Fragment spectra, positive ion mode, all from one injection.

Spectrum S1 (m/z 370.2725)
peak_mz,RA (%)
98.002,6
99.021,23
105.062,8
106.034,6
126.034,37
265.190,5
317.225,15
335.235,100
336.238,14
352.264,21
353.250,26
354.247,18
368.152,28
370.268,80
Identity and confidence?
Losses from the precursor: H2O + NH3 to 335.235. Formula candidates: C24H36NO2+ (40% of fragment height). The first would be C24H35NO2 as [M+H]+. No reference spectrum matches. RT = 14.3 min

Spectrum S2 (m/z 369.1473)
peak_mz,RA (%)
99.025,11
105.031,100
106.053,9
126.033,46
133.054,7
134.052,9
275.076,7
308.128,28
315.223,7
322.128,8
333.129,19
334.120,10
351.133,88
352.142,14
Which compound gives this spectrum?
Losses from the precursor: H2O to 351.133. No formula scored well. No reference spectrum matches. RT = 14.2 min

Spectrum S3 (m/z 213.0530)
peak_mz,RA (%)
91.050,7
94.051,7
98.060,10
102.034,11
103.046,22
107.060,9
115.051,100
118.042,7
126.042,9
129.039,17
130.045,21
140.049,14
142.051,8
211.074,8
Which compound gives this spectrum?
Fragments with one fitting formula: 102.034 C7H4N+. No formula scored well. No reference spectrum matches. RT = 14.8 min

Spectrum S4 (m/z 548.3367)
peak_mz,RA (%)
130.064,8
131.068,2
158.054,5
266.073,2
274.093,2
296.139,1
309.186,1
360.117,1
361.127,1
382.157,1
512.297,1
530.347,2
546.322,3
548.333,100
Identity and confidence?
Fragments with one fitting formula: 130.064 C9H8N+. No formula scored well. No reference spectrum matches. RT = 14.9 min

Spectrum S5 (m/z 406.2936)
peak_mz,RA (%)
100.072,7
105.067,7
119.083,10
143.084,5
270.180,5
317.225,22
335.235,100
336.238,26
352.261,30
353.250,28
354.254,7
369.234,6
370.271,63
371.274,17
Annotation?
Losses from the precursor: 2 H2O to 370.271, 3 H2O to 352.261. Ion formula probably C24H40NO4+. (p = 0.59). RT = 14.3 min.
Possible structures for C24H39NO4 [M+H]+ (probability): CC(CCC(N)=O)C1CCC2C3C(=O)CC4CC(O)CCC4(C)C3CC(O)C12C (in silico) (0.18) | something else (0.82)

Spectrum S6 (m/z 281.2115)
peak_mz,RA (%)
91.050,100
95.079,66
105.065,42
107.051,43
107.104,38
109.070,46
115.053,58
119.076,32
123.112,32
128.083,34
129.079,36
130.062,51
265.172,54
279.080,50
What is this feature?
Ion formula probably C17H29O3+. Some main peaks are unassigned, so the spectrum may be mixed. RT = 15.3 min

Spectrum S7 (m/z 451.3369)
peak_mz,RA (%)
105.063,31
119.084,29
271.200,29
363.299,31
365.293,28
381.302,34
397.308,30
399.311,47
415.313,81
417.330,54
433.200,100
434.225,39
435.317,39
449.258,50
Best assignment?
Losses from the precursor: 2 H2O to 415.313. No formula scored well. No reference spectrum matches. RT = 14.6 min

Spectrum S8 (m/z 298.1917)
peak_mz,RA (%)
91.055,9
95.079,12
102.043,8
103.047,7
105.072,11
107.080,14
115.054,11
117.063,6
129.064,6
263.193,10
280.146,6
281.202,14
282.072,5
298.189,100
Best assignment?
Fragments with one fitting formula: 115.054 C9H7+, 91.055 C7H7+. No formula scored well. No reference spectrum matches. RT = 15.3 min

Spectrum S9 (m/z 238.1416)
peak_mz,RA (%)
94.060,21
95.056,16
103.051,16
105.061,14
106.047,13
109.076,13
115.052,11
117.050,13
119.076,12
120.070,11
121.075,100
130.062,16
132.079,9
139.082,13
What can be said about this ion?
No formula scored well. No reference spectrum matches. RT = 14.7 min

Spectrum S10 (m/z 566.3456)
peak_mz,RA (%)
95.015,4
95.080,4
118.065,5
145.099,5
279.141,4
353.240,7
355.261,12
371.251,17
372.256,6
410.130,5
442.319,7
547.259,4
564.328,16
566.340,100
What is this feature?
Fragments with one fitting formula: 118.065 C8H8N+. Formula candidates: C27H53NO9P+ (66% of fragment height). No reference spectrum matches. RT = 14.6 min

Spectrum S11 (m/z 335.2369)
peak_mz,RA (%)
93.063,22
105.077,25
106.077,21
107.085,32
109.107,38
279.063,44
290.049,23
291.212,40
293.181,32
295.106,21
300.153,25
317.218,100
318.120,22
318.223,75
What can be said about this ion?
Fragments with one fitting formula: 107.085 C8H11+. No formula scored well. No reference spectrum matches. RT = 15.1 min

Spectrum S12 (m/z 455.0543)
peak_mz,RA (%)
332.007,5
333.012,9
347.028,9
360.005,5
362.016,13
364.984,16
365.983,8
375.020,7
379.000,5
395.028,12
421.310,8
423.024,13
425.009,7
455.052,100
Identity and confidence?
Losses from the precursor: CH4O to 423.024. No formula scored well. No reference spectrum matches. RT = 14.7 min

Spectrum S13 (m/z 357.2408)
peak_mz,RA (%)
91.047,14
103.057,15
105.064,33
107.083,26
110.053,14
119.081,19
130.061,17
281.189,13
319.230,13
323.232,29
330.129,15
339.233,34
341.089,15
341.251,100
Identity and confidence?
Ion formula probably C23H33O3+. This scan alone may not settle the call. Some main peaks are unassigned, so the spectrum may be mixed. RT = 14.8 min

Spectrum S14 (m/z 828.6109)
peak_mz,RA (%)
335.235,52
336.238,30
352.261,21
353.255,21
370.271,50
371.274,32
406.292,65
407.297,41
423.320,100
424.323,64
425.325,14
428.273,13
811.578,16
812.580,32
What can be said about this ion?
Losses from the precursor: NH3 to 811.578. Ion formula probably C48H82N3O8+. Another ion of the same compound would help confirm this. (p = 0.67). RT = 14.3 min

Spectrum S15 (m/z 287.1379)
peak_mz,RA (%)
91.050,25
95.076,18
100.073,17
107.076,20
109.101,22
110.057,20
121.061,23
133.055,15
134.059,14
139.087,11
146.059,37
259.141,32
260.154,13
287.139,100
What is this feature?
Losses from the precursor: CO to 259.141. Fragments with one fitting formula: 109.101 C8H13+. No formula scored well. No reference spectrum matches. RT = 15.3 min

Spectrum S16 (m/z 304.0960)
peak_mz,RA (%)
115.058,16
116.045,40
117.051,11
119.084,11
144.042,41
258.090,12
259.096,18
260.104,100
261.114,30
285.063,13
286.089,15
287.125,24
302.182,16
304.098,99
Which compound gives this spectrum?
Losses from the precursor: CO2 to 260.104, CH2O2 to 258.090. Formula candidates: C11H18N3O5S+ (52% of fragment height). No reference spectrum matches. RT = 14.4 min

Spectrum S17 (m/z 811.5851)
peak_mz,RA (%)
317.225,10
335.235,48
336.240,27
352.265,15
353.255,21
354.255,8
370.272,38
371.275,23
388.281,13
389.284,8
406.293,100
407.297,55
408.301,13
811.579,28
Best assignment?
Ion formula probably C48H79N2O8+. (p = 0.76). RT = 14.3 min

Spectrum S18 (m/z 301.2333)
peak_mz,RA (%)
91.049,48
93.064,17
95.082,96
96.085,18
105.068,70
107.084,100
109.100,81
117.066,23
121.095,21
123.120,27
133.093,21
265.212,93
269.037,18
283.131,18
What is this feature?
Losses from the precursor: 2 H2O to 265.212. No formula scored well. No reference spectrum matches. RT = 14.5 min

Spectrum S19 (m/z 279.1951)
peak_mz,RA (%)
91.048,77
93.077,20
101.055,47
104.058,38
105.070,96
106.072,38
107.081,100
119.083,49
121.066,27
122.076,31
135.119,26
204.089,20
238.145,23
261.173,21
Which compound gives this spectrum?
Ion formula probably C17H27O3+. Some main peaks are unassigned, so the spectrum may be mixed. RT = 14.6 min

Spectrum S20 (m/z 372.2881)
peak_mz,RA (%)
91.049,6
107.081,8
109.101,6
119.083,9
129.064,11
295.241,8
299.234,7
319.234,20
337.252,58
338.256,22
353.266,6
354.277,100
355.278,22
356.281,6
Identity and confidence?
Losses from the precursor: H2O to 354.277. Ion formula probably C24H38NO2+. (p = 0.63). RT = 14.5 min

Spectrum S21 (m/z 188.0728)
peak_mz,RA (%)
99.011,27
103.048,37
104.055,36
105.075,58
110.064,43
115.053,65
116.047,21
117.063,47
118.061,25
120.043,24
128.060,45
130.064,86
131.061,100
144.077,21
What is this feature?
No formula scored well. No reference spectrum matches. RT = 15.0 min

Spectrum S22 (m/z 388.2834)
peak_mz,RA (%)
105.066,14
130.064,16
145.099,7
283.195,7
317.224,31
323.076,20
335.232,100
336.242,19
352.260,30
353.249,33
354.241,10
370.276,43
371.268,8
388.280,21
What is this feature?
Losses from the precursor: 2 H2O to 352.260. No formula scored well. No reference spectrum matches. RT = 14.3 min

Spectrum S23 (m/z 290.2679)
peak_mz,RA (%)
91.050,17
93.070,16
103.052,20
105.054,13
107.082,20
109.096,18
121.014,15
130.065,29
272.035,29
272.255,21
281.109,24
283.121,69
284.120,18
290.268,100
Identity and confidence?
Losses from the precursor: H2O to 272.255. Fragments with one fitting formula: 105.054 C4H9O3+. No formula scored well. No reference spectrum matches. RT = 14.6 min

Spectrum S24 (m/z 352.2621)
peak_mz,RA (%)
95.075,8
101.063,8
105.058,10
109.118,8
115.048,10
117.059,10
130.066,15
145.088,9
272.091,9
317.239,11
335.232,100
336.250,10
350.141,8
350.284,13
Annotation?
No formula scored well. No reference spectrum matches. RT = 14.3 min

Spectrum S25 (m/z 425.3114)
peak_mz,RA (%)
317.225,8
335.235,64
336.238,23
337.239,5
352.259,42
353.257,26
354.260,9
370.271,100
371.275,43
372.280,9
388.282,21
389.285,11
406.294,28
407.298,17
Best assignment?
Losses from the precursor: H2O to 407.298. Formula candidates: C22H41N4O4+ (86% of fragment height). The first would be C22H40N4O4 as [M+H]+. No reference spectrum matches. RT = 14.2 min

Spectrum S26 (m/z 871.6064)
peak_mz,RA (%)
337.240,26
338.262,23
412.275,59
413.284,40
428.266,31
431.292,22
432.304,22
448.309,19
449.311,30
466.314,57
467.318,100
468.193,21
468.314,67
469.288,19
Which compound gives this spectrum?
Ion formula probably C50H83N2O10+. (p = 0.52). RT = 14.3 min

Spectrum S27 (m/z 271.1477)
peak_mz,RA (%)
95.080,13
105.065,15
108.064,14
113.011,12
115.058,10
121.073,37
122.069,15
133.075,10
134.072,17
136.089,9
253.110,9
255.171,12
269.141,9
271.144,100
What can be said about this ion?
Fragments with one fitting formula: 108.064 C3H10NO3+, 105.065 C3H9N2O2+. No formula scored well. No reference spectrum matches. RT = 14.7 min

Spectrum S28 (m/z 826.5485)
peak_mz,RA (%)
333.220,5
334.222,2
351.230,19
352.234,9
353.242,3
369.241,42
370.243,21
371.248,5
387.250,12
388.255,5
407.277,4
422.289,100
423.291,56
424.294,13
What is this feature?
Ion formula probably C48H76NO10+. Another ion of the same compound would help confirm this. (p = 0.75). RT = 15.2 min

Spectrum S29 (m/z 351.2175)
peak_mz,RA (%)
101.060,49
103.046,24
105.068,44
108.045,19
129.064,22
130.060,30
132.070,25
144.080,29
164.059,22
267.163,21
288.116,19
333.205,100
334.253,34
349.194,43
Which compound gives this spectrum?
Losses from the precursor: H2O to 333.205. Fragments with one fitting formula: 144.080 C10H10N+, 108.045 C6H6NO+. No formula scored well. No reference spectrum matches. RT = 14.8 min

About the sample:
Organism: Bacteria (unidentified marine isolate)
MS platform: micrOTOF-Q II
Sample metadata: extract: ethyl acetate; method: C18 reverse phase, ESI positive, micrOTOF-Q II; medium: A1 liquid medium; insecticidal activity class: C; material: bacterial culture extract
Dataset: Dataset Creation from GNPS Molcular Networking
Tags: Marine, Bacteria
